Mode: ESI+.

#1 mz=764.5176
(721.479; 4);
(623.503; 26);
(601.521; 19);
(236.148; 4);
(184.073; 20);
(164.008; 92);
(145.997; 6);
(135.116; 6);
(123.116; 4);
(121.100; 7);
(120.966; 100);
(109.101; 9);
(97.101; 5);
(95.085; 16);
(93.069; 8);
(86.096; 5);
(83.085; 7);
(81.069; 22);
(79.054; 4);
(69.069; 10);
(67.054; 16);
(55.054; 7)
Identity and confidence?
The ion is C41H76NNaO8P+. Likely class: Glycerophospholipids. (p = 0.95). Retention time: 14.0 min.
Peaks:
55.054 C4H7+
67.054 C5H7+
69.069 C5H9+
79.054 C6H7+
81.069 C6H9+
83.085 C6H11+
86.096 C5H12N+
93.069 C7H9+
95.085 C7H11+
97.101 C7H13+
109.101 C8H13+
121.100 C9H13+
135.116 C10H15+
145.997 C2H6NNaO3P+
164.008 C2H8NNaO4P+

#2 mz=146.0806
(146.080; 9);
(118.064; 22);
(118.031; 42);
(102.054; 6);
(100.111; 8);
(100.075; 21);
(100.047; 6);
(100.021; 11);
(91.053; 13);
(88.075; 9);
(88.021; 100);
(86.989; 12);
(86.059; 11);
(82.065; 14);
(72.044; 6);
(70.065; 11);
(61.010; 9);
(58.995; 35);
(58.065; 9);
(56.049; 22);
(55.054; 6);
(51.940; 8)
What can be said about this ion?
Ion formula probably C6H12NO3+. Some main peaks are unassigned, so the spectrum may be mixed. Retention time: 13.8 min.

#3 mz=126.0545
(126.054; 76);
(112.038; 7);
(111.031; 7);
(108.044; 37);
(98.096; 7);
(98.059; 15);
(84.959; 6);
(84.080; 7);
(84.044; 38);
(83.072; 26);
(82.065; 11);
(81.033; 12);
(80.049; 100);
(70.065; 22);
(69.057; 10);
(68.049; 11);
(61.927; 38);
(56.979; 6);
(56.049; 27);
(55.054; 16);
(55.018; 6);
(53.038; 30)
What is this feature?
Likely formula C6H7NO2 ([M+H]+, ion C6H8NO2+). (p = 0.76). Retention time: 13.8 min.
Chance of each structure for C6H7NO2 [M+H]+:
4-Aminocatechol, Nc1ccc(O)c(O)c1, p=8%
4-iminocyclohexa-1,5-diene-1,3-diol, N=C1C=CC(O)=CC1O, p=4%
3-aminobenzene-1,2-diol, Nc1cccc(O)c1O, p=3%
something else, p=85%
Peaks:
53.038 C4H5+ (loss of C2H3NO2)
55.018 C3H3O+ (loss of C3H5NO)
55.054 C4H7+ (loss of C2HNO2)
56.049 C3H6N+ (loss of C3H2O2)
68.049 C4H6N+ (loss of C2H2O2)
70.065 C4H8N+ (loss of C2O2)
80.049 C5H6N+ (loss of CH2O2)
81.033 C5H5O+ (loss of CH3NO)
82.065 C5H8N+ (loss of CO2)
84.044 C4H6NO+ (loss of C2H2O)
98.059 C5H8NO+ (loss of CO)
108.044 C6H6NO+ (loss of H2O)
112.038 C5H6NO2+ (loss of CH2)
126.054 C6H8NO2+ precursor

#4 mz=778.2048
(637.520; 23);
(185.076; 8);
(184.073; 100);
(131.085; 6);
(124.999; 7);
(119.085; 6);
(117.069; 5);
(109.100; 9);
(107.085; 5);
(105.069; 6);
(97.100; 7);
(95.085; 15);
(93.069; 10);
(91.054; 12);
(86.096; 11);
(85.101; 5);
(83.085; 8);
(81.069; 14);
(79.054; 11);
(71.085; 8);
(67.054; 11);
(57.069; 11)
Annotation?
Fragments with one fitting formula: 131.085 C10H11+, 119.085 C9H11+, 109.100 C8H13+, 105.069 C8H9+, 97.100 C7H13+, 95.085 C7H11+, 93.069 C7H9+, 91.054 C7H7+, 86.096 C5H12N+, 83.085 C6H11+, 81.069 C6H9+, 79.054 C6H7+, 71.085 C5H11+, 67.054 C5H7+, 57.069 C4H9+. Retention time: 13.9 min.

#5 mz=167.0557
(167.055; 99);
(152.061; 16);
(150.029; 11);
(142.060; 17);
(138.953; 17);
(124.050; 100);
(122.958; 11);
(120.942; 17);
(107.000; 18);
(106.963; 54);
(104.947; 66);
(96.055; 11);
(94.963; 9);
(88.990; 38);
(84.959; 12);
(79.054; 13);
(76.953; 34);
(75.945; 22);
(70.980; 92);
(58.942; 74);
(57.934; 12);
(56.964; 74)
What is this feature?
Likely formula C6H6N4O2 ([M+H]+, ion C6H7N4O2+). Some main peaks are unassigned, so the spectrum may be mixed. Retention time: 13.9 min.

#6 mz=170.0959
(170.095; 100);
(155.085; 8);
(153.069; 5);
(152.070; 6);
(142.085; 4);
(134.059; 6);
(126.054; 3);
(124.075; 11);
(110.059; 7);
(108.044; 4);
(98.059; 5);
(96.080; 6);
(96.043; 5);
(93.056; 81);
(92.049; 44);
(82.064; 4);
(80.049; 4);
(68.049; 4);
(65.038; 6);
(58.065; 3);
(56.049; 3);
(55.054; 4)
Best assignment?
The ion is C12H12N+. Likely class: Benzene and substituted derivatives. This scan alone may not settle the call. (p = 0.98). Retention time: 13.8 min.
Peaks:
55.054 C4H7+
56.049 C3H6N+
65.038 C5H5+
68.049 C4H6N+
80.049 C5H6N+ (loss of C7H6)
82.064 C5H8N+ (loss of C7H4)
92.049 C6H6N+ (loss of C6H6)
93.056 C6H7N+•
153.069 C12H9+ (loss of NH3)
170.095 C12H12N+ precursor

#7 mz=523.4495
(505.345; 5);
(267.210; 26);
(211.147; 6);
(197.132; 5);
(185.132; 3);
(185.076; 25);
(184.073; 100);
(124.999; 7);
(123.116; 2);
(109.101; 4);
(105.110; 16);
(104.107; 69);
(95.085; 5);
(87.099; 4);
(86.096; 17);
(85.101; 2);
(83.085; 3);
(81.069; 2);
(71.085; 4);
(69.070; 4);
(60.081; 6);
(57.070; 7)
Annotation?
Fragments with one fitting formula: 104.107 C5H14NO+, 95.085 C7H11+, 86.096 C5H12N+, 60.081 C3H10N+, 57.070 C4H9+. Retention time: 13.9 min.

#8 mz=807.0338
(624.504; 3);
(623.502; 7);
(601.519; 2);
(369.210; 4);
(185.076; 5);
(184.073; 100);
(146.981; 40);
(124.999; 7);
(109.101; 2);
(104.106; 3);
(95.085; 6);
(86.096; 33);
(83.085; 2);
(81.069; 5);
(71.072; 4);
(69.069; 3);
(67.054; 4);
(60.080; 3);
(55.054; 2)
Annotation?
Fragments with one fitting formula: 95.085 C7H11+, 86.096 C5H12N+. Retention time: 13.8 min.

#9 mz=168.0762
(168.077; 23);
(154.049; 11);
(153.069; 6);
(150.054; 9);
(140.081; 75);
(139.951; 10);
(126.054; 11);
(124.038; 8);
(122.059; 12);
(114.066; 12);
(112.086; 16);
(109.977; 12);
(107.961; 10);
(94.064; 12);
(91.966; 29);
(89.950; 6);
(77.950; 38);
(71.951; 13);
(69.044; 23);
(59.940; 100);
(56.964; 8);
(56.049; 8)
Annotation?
Ion formula probably C7H10N3O2+. The call may need more than this one scan. Some main peaks are unassigned, so the spectrum may be mixed. Retention time: 13.8 min.

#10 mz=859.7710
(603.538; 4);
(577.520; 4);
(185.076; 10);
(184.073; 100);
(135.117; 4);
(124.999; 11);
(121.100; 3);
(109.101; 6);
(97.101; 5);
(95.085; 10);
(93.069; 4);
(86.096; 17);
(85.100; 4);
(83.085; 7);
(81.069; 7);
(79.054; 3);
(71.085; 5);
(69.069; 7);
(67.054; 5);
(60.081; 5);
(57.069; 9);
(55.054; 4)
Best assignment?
Fragments with one fitting formula: 109.101 C8H13+, 95.085 C7H11+, 86.096 C5H12N+, 83.085 C6H11+, 81.069 C6H9+, 69.069 C5H9+, 67.054 C5H7+, 57.069 C4H9+. Retention time: 13.9 min.

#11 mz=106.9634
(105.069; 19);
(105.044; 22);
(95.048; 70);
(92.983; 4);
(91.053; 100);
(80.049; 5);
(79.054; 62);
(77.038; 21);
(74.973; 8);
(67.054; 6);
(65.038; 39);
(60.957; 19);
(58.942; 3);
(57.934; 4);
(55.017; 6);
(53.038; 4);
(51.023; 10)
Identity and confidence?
Neutral losses: CH2O2 to 60.957. Retention time: 13.8 min.

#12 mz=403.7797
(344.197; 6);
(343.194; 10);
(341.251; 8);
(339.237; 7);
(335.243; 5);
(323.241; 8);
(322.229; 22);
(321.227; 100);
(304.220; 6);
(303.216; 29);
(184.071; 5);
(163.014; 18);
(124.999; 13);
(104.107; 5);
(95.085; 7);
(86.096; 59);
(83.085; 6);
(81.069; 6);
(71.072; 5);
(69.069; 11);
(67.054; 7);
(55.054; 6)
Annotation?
Fragments with one fitting formula: 95.085 C7H11+, 86.096 C5H12N+, 83.085 C6H11+, 81.069 C6H9+, 69.069 C5H9+, 67.054 C5H7+, 55.054 C4H7+. Retention time: 14.1 min.

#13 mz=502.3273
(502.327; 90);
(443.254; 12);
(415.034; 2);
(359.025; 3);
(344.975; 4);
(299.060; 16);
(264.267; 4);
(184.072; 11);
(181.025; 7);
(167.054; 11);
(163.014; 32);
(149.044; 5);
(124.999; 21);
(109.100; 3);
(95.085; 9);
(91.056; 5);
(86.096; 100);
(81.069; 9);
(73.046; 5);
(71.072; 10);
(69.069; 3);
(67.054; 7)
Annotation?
Likely formula C26H48NO6P ([M+H]+, ion C26H49NO6P+). Likely class: Glycerophospholipids. (p = 0.71). Retention time: 14.1 min.
Peaks:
67.054 C5H7+
81.069 C6H9+
86.096 C5H12N+
95.085 C7H11+
124.999 C2H6O4P+
163.014 C5H8O4P+
181.025 C5H10O5P+
184.072 C5H15NO4P+
264.267 C18H34N+
443.254 C23H40O6P+ (loss of C3H9N)
502.327 C26H49NO6P+ precursor

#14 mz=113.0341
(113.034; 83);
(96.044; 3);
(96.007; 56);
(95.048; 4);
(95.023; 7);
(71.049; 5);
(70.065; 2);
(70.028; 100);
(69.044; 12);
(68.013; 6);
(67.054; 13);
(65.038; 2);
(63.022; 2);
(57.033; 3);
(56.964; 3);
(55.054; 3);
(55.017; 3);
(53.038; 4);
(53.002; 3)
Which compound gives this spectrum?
Likely Uracil, O=c1cc[nH]c(=O)[nH]1 or a close isomer (C4H4N2O2, [M+H]+). Likely class: Diazines. (p = 0.81). Retention time: 14.1 min.
Chance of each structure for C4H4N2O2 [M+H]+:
Uracil, O=c1cc[nH]c(=O)[nH]1, p=41%
something else, p=59%
Peaks:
68.013 C3H2NO+ (loss of CH3NO)
69.044 C3H5N2+ (loss of CO2)
70.028 C3H4NO+ (loss of HNCO)
95.023 C4H3N2O+ (loss of H2O)
96.007 C4H2NO2+ (loss of NH3)
113.034 C4H5N2O2+ precursor

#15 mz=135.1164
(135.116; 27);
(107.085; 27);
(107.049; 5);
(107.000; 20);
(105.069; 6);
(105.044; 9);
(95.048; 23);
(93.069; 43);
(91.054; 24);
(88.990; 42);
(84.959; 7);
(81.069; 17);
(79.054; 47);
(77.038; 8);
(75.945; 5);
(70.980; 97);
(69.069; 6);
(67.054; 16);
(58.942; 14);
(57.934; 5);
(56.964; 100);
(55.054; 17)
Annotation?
The ion is C10H15+. Some main peaks are unassigned, so the spectrum may be mixed. Retention time: 14.0 min.

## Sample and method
Instrument: Orbitrap Fusion Lumos
Run type: blank
Method: C18 HSS T3, positive mode
Project: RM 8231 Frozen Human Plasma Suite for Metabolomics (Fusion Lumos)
